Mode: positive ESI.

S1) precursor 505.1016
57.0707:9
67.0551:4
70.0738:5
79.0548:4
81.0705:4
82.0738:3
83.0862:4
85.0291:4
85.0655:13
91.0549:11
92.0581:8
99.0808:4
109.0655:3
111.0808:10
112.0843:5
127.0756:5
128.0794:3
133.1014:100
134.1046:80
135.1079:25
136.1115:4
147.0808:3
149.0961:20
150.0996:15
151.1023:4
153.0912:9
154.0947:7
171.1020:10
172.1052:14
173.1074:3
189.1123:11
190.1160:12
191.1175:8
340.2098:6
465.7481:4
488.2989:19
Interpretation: By mass alone: 171.1020 C9H15O3+, 133.1014 C10H13+, 111.0808 C7H11O+, 91.0549 C7H7+, 85.0655 C5H9O+. Formula: undetermined. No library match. Energy setting: 30.

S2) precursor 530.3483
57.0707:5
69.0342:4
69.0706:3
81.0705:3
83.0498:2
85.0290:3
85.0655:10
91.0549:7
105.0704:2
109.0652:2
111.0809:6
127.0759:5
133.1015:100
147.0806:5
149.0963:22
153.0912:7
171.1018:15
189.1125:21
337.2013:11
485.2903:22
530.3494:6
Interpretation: C31H48NO6+; most likely C31H44O6 as [M+NH4]+. No structure assigned. Class: Benzene and substituted derivatives. Confidence 0.90. Energy setting: 30.
Peak formulas, by exact mass: 57.0707 = C4H9+; 85.0655 = C5H9O+; 91.0549 = C7H7+; 111.0809 = C7H11O+; 127.0759 = C7H11O2+; 133.1015 = C10H13+; 147.0806 = C10H11O+; 149.0963 = C10H13O+; 153.0912 = C9H13O2+; 171.1018 = C9H15O3+; 189.1125 = C9H17O4+; 337.2013 = C19H29O5+; 485.2903 = C29H41O6+ (loss of C2H7N); 530.3494 = precursor

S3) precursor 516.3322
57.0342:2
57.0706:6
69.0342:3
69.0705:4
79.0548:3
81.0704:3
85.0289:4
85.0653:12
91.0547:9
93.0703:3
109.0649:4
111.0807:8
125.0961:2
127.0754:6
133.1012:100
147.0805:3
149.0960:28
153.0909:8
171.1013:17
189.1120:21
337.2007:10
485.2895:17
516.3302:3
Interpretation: C30H46NO6+; most likely C30H42O6 as [M+NH4]+. No structure assigned. Confidence 0.75. Energy setting: 30.
Peak formulas, by exact mass: 57.0706 = C4H9+; 85.0653 = C5H9O+; 91.0547 = C7H7+; 111.0807 = C7H11O+; 127.0754 = C7H11O2+; 133.1012 = C10H13+; 149.0960 = C10H13O+; 153.0909 = C9H13O2+; 171.1013 = C9H15O3+; 189.1120 = C9H17O4+; 516.3302 = precursor
